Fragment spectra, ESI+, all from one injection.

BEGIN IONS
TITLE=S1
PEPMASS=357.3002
55.055 72 C4H7+
57.071 43 C4H9+
67.055 77 C5H7+
69.071 100 C5H9+
79.055 49 C6H7+
81.071 94 C6H9+
83.086 70 C6H11+
93.070 54 C7H9+
95.086 92 C7H11+
97.065 33 C6H9O+
97.102 52 C7H13+
107.086 49 C8H11+
109.102 43 C8H13+
121.102 94 C9H13+
135.117 69 C10H15+
247.242 81 C18H31+
265.253 85 C18H33O+
339.290 63 C21H39O3+
END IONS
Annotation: A weak lead: MG 18:1, C21H40O4, [M+H]+. Estimated probability 0.51. Collision energy 27.5.

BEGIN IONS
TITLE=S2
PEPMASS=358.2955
55.055 41 C4H7+
67.055 70 C5H7+
69.071 45 C5H9+
79.055 36 C6H7+
81.071 100 C6H9+
87.045 27 C4H7O2+
91.055 34 C7H7+
93.071 74 C7H9+
95.086 74 C7H11+
105.070 36 C8H9+
109.102 36 C8H13+
119.086 28 C9H11+
121.102 43 C9H13+
133.101 29 C10H13+
139.112 26 C9H15O+
223.170 43
305.248 68 C20H33O2+
335.189 46
END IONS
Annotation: C20H40NO4+; most likely C20H36O4 as [M+NH4]+. No structure assigned. Estimated probability 0.76. Collision energy 27.5.

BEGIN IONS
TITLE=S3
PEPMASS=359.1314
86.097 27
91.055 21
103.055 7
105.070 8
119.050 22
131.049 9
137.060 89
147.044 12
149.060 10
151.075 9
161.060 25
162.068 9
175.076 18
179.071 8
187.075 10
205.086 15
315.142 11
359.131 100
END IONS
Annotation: Losses from the precursor: CO2 to 315.142. Fragments with one fitting formula: 137.060 C8H9O2+, 105.070 C8H9+, 103.055 C8H7+, 91.055 C7H7+. Possible markers: 91.055 (benzyl or tropylium). Collision energy 27.5.

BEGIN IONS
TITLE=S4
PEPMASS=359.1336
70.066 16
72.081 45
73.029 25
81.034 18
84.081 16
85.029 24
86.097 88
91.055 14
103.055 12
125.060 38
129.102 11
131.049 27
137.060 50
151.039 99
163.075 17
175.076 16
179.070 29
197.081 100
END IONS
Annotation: Losses from the precursor: C6H10O5 to 197.081, C6H12O6 to 179.070. Fragments with one fitting formula: 129.102 C6H13N2O+, 125.060 C7H9O2+, 103.055 C8H7+, 91.055 C7H7+, 86.097 C5H12N+, 84.081 C5H10N+, 81.034 C5H5O+. Possible markers: 86.097 (leucine or isoleucine immonium), 84.081 (lysine or pipecolate immonium). Collision energy 27.5.

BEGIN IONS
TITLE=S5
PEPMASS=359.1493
91.055 21 C7H7+
103.055 12 C8H7+
105.070 10 C8H9+
119.049 23 C8H7O+
122.037 7
131.049 12 C9H7O+
133.065 8 C9H9O+
137.060 100 C8H9O2+
147.044 15 C9H7O2+
149.060 12 C9H9O2+
151.076 12 C9H11O2+
161.060 29 C10H9O2+
162.068 9
175.076 25 C11H11O2+
179.071 10 C10H11O3+
187.076 13 C12H11O2+
193.086 9 C11H13O3+
205.086 13 C12H13O3+
END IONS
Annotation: [M+H-H2O]+ of C20H24O7; best candidate, uncertain: COc1cc(C(O)C(CO)Oc2ccc(C=CCO)cc2OC)ccc1O. Estimated probability 0.59. Collision energy 27.5.
Possible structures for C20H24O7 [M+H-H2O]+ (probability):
COc1cc(C(O)C(CO)Oc2ccc(C=CCO)cc2OC)ccc1O, p=0.59
none of these, p=0.41

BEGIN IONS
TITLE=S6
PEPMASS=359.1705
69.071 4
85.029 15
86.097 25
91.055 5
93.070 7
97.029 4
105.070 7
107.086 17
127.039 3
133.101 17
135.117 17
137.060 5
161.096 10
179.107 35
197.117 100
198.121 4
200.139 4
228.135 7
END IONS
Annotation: Losses from the precursor: C6H10O5 to 197.117, C6H12O6 to 179.107. Fragments with one fitting formula: 137.060 C8H9O2+, 135.117 C10H15+, 133.101 C10H13+, 107.086 C8H11+, 105.070 C8H9+, 93.070 C7H9+. Collision energy 27.5.

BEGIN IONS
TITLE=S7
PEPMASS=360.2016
81.034 3 C5H5O+
81.071 2 C6H9+
85.029 2 C4H5O2+
93.070 2 C7H9+
94.065 2 C6H8N+
96.045 3 C5H6NO+
110.060 4 C6H8NO+
114.055 2 C5H8NO2+
140.070 3 C7H10NO2+
163.039 8 C9H7O3+
181.049 4 C9H9O4+
248.164 4 C15H22NO2+
266.175 3 C15H24NO3+
278.175 5 C16H24NO3+
306.170 2 C17H24NO4+
324.181 5 C17H26NO5+
342.191 4 C17H28NO6+
360.201 100 precursor
END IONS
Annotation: C17H30NO7+; most likely C17H29NO7 as [M+H]+. No structure assigned. Estimated probability 0.84. Collision energy 27.5.

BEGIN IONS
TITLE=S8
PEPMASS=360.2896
55.055 3 C4H7+
59.050 2 C3H7O+
67.055 4 C5H7+
69.071 4 C5H9+
71.050 3 C4H7O+
79.055 2 C6H7+
81.071 2 C6H9+
91.055 2 C7H7+
93.071 2 C7H9+
97.065 2 C6H9O+
97.102 2 C7H13+
118.065 6 C8H8N+
132.081 4 C9H10N+
146.096 3 C10H12N+
202.159 2 C14H20N+
272.201 22 C18H26NO+
290.211 9 C18H28NO2+
360.289 100 precursor
END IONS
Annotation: C23H38NO2+; most likely C23H37NO2 as [M+H]+. No structure assigned. Estimated probability 0.78. Collision energy 27.5.

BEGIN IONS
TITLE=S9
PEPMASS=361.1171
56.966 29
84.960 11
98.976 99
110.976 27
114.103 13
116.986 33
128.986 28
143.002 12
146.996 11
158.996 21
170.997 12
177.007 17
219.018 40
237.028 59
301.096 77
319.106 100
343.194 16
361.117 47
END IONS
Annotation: Reads as calcium adduct ion (CaC14H25O8+). Estimated probability 0.67. Collision energy 27.5.

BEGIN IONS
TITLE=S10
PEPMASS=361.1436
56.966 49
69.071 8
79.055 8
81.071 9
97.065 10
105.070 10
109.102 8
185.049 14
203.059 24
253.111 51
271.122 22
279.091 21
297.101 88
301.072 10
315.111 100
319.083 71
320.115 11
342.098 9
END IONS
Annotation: Fragments with one fitting formula: 105.070 C8H9+, 97.065 C6H9O+, 79.055 C6H7+. Collision energy 27.5.

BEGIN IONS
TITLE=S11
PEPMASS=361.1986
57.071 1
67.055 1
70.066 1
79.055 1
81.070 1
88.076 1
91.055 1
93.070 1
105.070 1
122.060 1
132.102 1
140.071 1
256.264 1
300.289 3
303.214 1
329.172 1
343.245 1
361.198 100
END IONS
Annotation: Losses from the precursor: CH4O to 329.172. Fragments with one fitting formula: 140.071 C7H10NO2+, 132.102 C6H14NO2+, 122.060 C7H8NO+, 105.070 C8H9+, 93.070 C7H9+, 88.076 C4H10NO+, 81.070 C6H9+. Collision energy 27.5.

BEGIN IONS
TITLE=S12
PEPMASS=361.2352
55.055 1 C4H7+
67.055 1 C5H7+
71.050 1 C4H7O+
81.070 1 C6H9+
93.070 1 C7H9+
95.086 1 C7H11+
263.163 1 C14H24NaO3+
361.235 100 precursor
END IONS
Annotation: Tentative composition C20H34NaO4+. Estimated probability 0.86. Collision energy 27.5.

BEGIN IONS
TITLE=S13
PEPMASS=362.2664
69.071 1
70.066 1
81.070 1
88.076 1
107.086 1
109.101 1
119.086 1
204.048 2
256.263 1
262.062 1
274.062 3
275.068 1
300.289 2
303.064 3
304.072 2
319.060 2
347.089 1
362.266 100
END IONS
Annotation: Fragments with one fitting formula: 119.086 C9H11+, 109.101 C8H13+, 107.086 C8H11+, 81.070 C6H9+. Collision energy 27.5.

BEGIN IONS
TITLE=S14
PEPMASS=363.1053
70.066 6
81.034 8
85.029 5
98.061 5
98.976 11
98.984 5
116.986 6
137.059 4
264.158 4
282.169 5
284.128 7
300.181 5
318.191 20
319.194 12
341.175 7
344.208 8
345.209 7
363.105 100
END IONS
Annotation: Fragments with one fitting formula: 98.061 C5H8NO+, 85.029 C4H5O2+, 70.066 C4H8N+. Possible markers: 70.066 (proline immonium). Collision energy 27.5.

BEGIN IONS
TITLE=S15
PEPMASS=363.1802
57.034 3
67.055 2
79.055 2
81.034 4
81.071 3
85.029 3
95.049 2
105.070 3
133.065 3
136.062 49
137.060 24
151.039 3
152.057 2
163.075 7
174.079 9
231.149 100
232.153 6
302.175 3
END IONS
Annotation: Tentative composition C20H27O6+. Some main peaks are unassigned, so the spectrum may be mixed. Collision energy 27.5.

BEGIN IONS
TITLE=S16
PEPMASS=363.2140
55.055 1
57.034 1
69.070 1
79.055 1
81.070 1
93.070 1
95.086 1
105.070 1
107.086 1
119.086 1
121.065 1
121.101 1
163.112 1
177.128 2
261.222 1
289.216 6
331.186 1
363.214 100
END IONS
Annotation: Fragments with one fitting formula: 163.112 C11H15O+, 121.101 C9H13+, 119.086 C9H11+, 107.086 C8H11+, 105.070 C8H9+, 95.086 C7H11+, 93.070 C7H9+, 81.070 C6H9+, 69.070 C5H9+. Collision energy 27.5.

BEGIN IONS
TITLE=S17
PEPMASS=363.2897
55.055 3 C4H7+
67.055 4 C5H7+
69.071 9 C5H9+
79.055 3 C6H7+
81.071 9 C6H9+
83.086 3 C6H11+
93.071 5 C7H9+
95.086 8 C7H11+
107.086 5 C8H11+
109.065 8 C7H9O+
109.102 4 C8H13+
119.086 3 C9H11+
123.081 47 C8H11O+
135.080 4 C9H11O+
179.143 20 C12H19O+
307.226 7 C19H31O3+
331.264 4 C22H35O2+
363.289 100 precursor
END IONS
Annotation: [M+H]+ of C23H38O3; a weak lead is methyl 11-(3,4-dimethyl-5-pentylfuran-2-yl)undec-10-enoate, CCCCCc1oc(C=CCCCCCCCCC(=O)OC)c(C)c1C or something close to it. Estimated probability 0.55. Collision energy 27.5.
Possible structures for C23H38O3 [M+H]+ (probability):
methyl 11-(3,4-dimethyl-5-pentylfuran-2-yl)undec-10-enoate, CCCCCc1oc(C=CCCCCCCCCC(=O)OC)c(C)c1C, p=0.55
none of these, p=0.45

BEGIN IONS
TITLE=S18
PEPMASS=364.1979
81.034 4
81.071 2
93.070 3
136.062 100 C5H6N5+
137.046 6 C5H5N4O+
174.079 2
211.133 2
231.150 5 C14H19N2O+
232.153 11
302.175 3
346.188 3
364.198 33 precursor
END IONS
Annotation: Tentative composition C17H26N5O4+. Estimated probability 0.66. Collision energy 27.5.

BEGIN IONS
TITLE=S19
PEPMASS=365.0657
70.065 6
88.075 3
233.060 31 C16H9O2+
234.063 2
256.262 2
257.267 4
258.270 6
261.055 39 C17H9O3+
262.058 2
289.049 19
301.294 2
302.296 11
303.065 3
317.044 31
319.062 3
321.111 4
347.055 100 C20H11O6+
348.059 7
END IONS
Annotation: C20H13O7+; most likely C20H12O7 as [M+H]+. No structure assigned. Estimated probability 0.81. Collision energy 27.5.

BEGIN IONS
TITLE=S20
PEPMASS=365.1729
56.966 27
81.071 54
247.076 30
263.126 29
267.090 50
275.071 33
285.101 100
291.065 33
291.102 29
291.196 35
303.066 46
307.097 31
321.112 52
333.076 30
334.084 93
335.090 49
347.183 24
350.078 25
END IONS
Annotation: No annotation. Collision energy 27.5.

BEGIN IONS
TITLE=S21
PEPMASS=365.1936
55.055 30 C4H7+
67.055 36 C5H7+
69.071 30 C5H9+
79.055 31 C6H7+
81.071 28 C6H9+
82.003 32
165.052 44 C7H10NaO3+
180.112 37
205.064 34
233.060 29
261.055 46
277.141 100 C14H22NaO4+
291.195 83 C18H27O3+
307.151 56 C15H24NaO5+
317.045 38
321.113 26
347.054 90
365.193 97 precursor
END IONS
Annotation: Tentative composition C18H30NaO6+. Estimated probability 0.80. Collision energy 27.5.

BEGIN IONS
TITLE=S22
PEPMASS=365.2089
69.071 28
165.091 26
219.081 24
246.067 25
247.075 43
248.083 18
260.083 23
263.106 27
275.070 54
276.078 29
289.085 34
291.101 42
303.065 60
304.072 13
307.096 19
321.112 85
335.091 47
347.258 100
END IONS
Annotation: Unassigned. Collision energy 27.5.

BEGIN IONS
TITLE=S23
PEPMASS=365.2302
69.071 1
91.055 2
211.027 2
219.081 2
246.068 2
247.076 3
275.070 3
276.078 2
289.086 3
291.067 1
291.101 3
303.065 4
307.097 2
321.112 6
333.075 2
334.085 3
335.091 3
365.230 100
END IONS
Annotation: No annotation. Collision energy 27.5.

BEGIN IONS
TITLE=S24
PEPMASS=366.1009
107.050 100 C7H7O+
115.055 4
119.049 3
121.065 8 C8H9O+
123.044 10 C7H7O2+
133.065 3
143.049 9 C10H7O+
145.065 8 C10H9O+
161.060 24 C10H9O2+
163.063 7
178.086 20 C10H12NO2+
237.091 4 C16H13O2+
243.101 4 C15H15O3+
255.102 24 C16H15O3+
285.135 4
286.144 92 C17H20NO3+
287.147 6
366.101 97 precursor
END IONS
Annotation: C17H20NO6S+; most likely C17H19NO6S as [M+H]+. No structure assigned. Estimated probability 0.88. Collision energy 27.5.

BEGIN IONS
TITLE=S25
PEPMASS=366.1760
53.039 4
55.055 5 C4H7+
57.034 5 C3H5O+
69.034 48 C4H5O+
71.050 11 C4H7O+
81.034 28 C5H5O+
85.029 56 C4H5O2+
87.008 35 C3H3O3+
87.045 5 C4H7O2+
97.029 69 C5H5O2+
99.045 24 C5H7O2+
105.019 27 C3H5O4+
109.029 13 C6H5O2+
127.039 100 C6H7O3+
136.062 20
145.050 74 C6H9O4+
231.050 60
249.060 25 C9H13O8+
END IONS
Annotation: [M+NH4]+ of C15H24O9; a weak lead is CCC=CCCOC1OC(COC(=O)CC(=O)O)C(O)C(O)C1O or something close to it. Estimated probability 0.51. Collision energy 27.5.
Possible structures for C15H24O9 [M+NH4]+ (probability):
CCC=CCCOC1OC(COC(=O)CC(=O)O)C(O)C(O)C1O, p=0.43
none of these, p=0.57

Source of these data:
Species named by the depositors: Rostellularia procumbens
Acquired on: Q Exactive
Title: Reference metabolome of Rostellularia procumbens, several tissues, redundant spectra removed
